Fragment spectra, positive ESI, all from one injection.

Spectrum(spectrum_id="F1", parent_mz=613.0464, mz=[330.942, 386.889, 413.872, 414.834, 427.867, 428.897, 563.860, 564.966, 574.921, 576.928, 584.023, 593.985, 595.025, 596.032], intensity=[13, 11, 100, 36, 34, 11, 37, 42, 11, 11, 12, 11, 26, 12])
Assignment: Reads as inorganic or metal-containing ion. Estimated probability 0.65. RT 198 s.

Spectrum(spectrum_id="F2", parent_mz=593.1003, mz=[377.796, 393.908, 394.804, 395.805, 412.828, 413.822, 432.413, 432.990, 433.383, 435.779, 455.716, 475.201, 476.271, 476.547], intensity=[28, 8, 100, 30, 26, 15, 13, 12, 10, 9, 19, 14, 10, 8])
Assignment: Reads as inorganic or metal-containing ion. Estimated probability 0.65. RT 103 s.

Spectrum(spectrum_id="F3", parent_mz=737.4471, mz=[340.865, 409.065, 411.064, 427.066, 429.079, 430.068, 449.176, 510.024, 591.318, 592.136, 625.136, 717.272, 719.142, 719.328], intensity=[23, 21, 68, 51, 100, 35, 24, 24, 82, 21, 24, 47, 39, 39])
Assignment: Best ion formula, uncertain: C40H65O12+. Much of the strong signal is not assigned to this ion. RT 430 s.

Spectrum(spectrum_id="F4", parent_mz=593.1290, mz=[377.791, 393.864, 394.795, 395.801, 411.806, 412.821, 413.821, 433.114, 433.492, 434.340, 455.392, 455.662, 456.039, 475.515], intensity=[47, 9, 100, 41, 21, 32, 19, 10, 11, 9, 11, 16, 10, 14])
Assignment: Reads as inorganic or metal-containing ion. Estimated probability 0.65. RT 95 s.

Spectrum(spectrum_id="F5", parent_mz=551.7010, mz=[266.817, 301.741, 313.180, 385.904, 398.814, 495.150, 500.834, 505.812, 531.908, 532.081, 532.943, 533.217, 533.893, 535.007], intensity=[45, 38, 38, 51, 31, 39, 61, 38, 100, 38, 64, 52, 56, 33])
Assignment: Reads as inorganic or metal-containing ion. Estimated probability 0.65. RT 188 s.

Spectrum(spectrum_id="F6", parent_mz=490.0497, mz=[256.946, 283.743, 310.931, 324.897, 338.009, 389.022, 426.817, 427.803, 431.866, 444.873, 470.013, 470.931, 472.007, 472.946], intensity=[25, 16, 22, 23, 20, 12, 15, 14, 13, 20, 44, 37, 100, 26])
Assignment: Reads as inorganic or metal-containing ion. Estimated probability 0.65. RT 199 s.

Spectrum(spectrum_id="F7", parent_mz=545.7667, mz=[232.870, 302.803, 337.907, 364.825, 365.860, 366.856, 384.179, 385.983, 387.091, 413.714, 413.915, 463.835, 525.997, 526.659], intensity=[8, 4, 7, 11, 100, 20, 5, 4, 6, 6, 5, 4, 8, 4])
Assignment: Reads as inorganic or metal-containing ion. Estimated probability 0.65. RT 119 s.

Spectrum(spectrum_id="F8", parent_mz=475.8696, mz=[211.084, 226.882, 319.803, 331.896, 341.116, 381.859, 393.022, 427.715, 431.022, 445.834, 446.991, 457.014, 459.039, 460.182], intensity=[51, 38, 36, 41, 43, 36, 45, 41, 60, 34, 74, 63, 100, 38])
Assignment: Reads as inorganic or metal-containing ion. Estimated probability 0.65. RT 221 s.

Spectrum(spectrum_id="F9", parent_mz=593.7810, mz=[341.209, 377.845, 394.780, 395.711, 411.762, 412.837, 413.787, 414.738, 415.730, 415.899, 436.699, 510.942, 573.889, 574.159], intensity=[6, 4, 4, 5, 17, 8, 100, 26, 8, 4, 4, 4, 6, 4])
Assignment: Reads as inorganic or metal-containing ion. Estimated probability 0.65. RT 151 s.

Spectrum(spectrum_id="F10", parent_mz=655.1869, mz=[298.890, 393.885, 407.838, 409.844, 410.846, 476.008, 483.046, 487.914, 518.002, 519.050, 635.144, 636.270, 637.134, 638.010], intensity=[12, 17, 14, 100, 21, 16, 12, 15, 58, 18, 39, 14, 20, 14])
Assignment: Best ion formula, uncertain: C29H35O17+. Much of the strong signal is not assigned to this ion. RT 349 s.

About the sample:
Source: Fungi
Mass spectrometer: amaZon X
Preparation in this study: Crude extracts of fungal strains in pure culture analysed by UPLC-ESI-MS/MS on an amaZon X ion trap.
Setting: root endosphere isolate
Method: UPLC-ESI-MS/MS, amaZon X
Material: crude extract of pure fungal culture
Dataset: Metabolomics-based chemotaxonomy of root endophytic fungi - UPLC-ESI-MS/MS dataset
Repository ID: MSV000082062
